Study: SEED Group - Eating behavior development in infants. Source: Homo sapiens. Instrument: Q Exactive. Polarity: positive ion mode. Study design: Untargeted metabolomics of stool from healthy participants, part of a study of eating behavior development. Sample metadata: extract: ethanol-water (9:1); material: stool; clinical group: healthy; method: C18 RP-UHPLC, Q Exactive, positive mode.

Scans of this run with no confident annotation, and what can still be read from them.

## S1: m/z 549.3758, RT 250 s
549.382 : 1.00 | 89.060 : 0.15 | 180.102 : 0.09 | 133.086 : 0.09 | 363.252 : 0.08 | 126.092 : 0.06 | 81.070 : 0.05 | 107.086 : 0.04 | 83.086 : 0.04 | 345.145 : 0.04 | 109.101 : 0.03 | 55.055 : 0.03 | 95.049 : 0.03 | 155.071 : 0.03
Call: Fragments with one fitting formula: 155.071 C8H11O3+, 126.092 C7H12NO+, 109.101 C8H13+, 107.086 C8H11+, 95.049 C6H7O+, 89.060 C4H9O2+, 83.086 C6H11+, 81.070 C6H9+, 55.055 C4H7+. Possible markers: 89.060 (polyethylene glycol unit).

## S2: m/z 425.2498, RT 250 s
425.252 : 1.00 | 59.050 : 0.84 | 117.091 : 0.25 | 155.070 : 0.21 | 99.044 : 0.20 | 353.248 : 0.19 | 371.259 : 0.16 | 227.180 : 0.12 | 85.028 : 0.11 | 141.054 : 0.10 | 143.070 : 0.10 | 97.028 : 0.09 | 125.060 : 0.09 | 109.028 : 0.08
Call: Fragments with one fitting formula: 143.070 C7H11O3+, 97.028 C5H5O2+, 85.028 C4H5O2+, 59.050 C3H7O+.

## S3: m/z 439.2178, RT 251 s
155.070 : 1.00 (C8H11O3+) | 99.044 : 0.57 (C5H7O2+) | 69.070 : 0.44 (C5H9+) | 95.049 : 0.28 (C6H7O+) | 125.060 : 0.26 (C7H9O2+) | 73.065 : 0.24 (C4H9O+) | 141.055 : 0.23 (C7H9O3+) | 173.081 : 0.20 (C8H13O4+) | 101.060 : 0.19 (C5H9O2+) | 143.070 : 0.17 (C7H11O3+) | 229.143 : 0.16 (C12H21O4+) | 81.034 : 0.15 (C5H5O+) | 127.050 : 0.14 | 109.028 : 0.14 (C6H5O2+)
Call: Likely formula C19H34O11 ([M+H]+, ion C19H35O11+).

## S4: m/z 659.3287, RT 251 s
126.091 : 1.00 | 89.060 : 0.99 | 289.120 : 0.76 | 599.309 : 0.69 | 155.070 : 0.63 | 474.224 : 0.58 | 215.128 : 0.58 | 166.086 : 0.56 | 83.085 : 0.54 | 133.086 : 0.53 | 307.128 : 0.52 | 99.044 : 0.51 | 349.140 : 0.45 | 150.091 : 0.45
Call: Neutral losses: C2H4O2 to 599.309. Fragments with one fitting formula: 150.091 C9H12NO+, 133.086 C6H13O3+, 89.060 C4H9O2+, 83.085 C6H11+. Possible markers: 133.086 (polyethylene glycol unit), 89.060 (polyethylene glycol unit).

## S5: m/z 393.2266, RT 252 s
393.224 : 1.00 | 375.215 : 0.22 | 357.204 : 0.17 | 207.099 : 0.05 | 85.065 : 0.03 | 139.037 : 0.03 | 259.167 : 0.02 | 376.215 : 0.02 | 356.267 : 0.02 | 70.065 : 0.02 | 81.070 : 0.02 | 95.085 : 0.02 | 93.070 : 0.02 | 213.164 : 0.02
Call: Neutral losses: H2O to 375.215. Fragments with one fitting formula: 95.085 C7H11+, 93.070 C7H9+, 85.065 C5H9O+, 81.070 C6H9+, 70.065 C4H8N+. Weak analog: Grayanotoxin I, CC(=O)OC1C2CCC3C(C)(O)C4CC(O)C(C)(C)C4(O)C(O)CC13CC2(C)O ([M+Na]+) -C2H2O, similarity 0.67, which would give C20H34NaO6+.

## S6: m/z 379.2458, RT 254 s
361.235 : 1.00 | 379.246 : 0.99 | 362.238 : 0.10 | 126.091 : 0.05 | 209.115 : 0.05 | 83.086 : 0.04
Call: Tentative composition C22H35O5+. This scan alone may not settle the call.

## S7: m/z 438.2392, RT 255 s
130.065 : 1.00 (C9H8N+) | 126.091 : 0.17 (C7H12NO+) | 291.170 : 0.14 (C16H23N2O3+) | 69.070 : 0.12 (C5H9+) | 155.070 : 0.10 (C8H11O3+) | 438.237 : 0.10 (precursor) | 309.180 : 0.07 (C16H25N2O4+) | 83.086 : 0.06 (C6H11+) | 166.086 : 0.06 (C9H12NO2+) | 99.044 : 0.06 (C5H7O2+) | 131.069 : 0.05
Call: Likely formula C25H31N3O4 ([M+H]+, ion C25H32N3O4+).

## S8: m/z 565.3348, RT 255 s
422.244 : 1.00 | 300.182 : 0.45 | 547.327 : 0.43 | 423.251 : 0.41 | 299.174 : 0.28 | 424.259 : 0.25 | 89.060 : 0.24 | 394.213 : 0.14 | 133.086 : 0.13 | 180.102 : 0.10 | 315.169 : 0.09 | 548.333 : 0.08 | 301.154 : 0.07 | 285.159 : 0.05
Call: Composition C31H49O9+; not identified further. This scan alone may not settle the call. Much of the strong signal is not assigned to this ion.

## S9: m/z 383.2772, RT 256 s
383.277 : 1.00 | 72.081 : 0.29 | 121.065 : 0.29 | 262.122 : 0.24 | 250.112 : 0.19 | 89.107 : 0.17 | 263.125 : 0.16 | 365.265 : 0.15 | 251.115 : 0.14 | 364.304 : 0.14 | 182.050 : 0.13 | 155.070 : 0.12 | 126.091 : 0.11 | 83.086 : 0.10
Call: Fragments with one fitting formula: 89.107 C4H13N2+, 83.086 C6H11+, 72.081 C4H10N+.

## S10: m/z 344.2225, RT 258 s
124.039 : 1.00 (C6H6NO2+) | 119.086 : 0.45 (C9H11+) | 105.070 : 0.30 (C8H9+) | 89.060 : 0.30 | 133.086 : 0.17 | 147.117 : 0.16 (C11H15+) | 163.112 : 0.15 (C11H15O+) | 95.086 : 0.15 (C7H11+) | 81.070 : 0.14 (C6H9+) | 109.101 : 0.12 (C8H13+) | 133.101 : 0.11 (C10H13+) | 107.085 : 0.11 (C8H11+) | 121.101 : 0.11 (C9H13+) | 93.070 : 0.10 (C7H9+)
Call: Tentative composition C21H30NO3+.
Candidates for C21H29NO3 [M+H]+, with the chance of each: C=C1CCCC2C1(C)CCC(C)C2(C)CC1=C(O)C(N)=CC(=O)C1=O: 0.14; C=C1CCCC2(C)C1CCC(C)C2(C)CC1=C(O)C(=O)C=C(N)C1=O: 0.04; none of these: 0.82

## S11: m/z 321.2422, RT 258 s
121.101 : 1.00 (C9H13+) | 303.231 : 0.87 (C20H31O2+ loss of H2O) | 109.101 : 0.74 (C8H13+) | 95.086 : 0.65 (C7H11+) | 196.133 : 0.63 | 107.086 : 0.61 (C8H11+) | 81.070 : 0.61 (C6H9+) | 119.086 : 0.56 (C9H11+) | 133.101 : 0.48 (C10H13+) | 199.148 : 0.42 | 135.117 : 0.40 (C10H15+) | 93.070 : 0.37 (C7H9+) | 69.070 : 0.36 (C5H9+) | 235.170 : 0.36 (C15H23O2+ loss of C5H10O)
Call: Likely formula C20H32O3 ([M+H]+, ion C20H33O3+).

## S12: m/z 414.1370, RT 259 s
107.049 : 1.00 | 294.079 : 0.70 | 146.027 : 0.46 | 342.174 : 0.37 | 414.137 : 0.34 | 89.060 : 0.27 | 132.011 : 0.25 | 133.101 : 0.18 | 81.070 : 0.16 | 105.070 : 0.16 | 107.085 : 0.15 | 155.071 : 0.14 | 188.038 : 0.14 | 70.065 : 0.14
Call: Candidate ion formulas, none certain: C22H24NO5S+, score 0.82. If right, neutral C22H23NO5S, [M+H]+. Assuming C22H24NO5S+: main product ions: 294.079 C14H16NO4S+, 188.038 C7H10NO3S+, 155.071 C8H11O3+, 146.027 C5H8NO2S+, 133.101 C10H13+, 132.011 C4H6NO2S+, 107.085 C8H11+, 107.049 C7H7O+, 105.070 C8H9+, 81.070 C6H9+, 70.065 C4H8N+.

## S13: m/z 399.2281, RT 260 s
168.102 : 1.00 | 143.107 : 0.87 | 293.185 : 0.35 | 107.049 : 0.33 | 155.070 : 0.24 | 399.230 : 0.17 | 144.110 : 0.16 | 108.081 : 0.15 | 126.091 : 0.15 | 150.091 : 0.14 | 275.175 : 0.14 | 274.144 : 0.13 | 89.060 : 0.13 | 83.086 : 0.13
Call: Fragments with one fitting formula: 155.070 C8H11O3+, 143.107 C8H15O2+, 126.091 C7H12NO+, 108.081 C7H10N+, 89.060 C4H9O2+, 83.086 C6H11+. Candidate ion formulas, none certain: C23H31N2O4+, score 0.32.

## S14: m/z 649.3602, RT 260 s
150.091 : 1.00 (C9H12NO+) | 273.159 : 0.91 (C16H21N2O2+) | 649.359 : 0.53 (precursor) | 524.276 : 0.47 (C29H38N3O6+) | 357.181 : 0.43 (C20H25N2O4+) | 315.170 : 0.43 (C18H23N2O3+) | 234.113 : 0.41 (C13H16NO3+) | 289.154 : 0.36 (C16H21N2O3+) | 275.175 : 0.28 (C16H23N2O2+) | 126.091 : 0.28 (C7H12NO+) | 192.102 : 0.26 (C11H14NO2+) | 83.086 : 0.25 (C6H11+) | 506.266 : 0.25 | 155.070 : 0.18 (C8H11O3+)
Call: Likely formula C36H48N4O7 ([M+H]+, ion C36H49N4O7+).

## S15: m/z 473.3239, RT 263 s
473.324 : 1.00 (precursor) | 95.049 : 0.28 (C6H7O+) | 137.060 : 0.23 (C8H9O2+) | 399.216 : 0.18 | 121.101 : 0.15 (C9H13+) | 95.085 : 0.15 (C7H11+) | 81.070 : 0.14 (C6H9+) | 109.101 : 0.14 (C8H13+) | 107.086 : 0.13 (C8H11+) | 147.117 : 0.13 (C11H15+) | 339.195 : 0.13 | 119.086 : 0.11 (C9H11+) | 145.101 : 0.11 (C11H13+) | 123.117 : 0.11 (C9H15+)
Call: Tentative composition C29H45O5+.
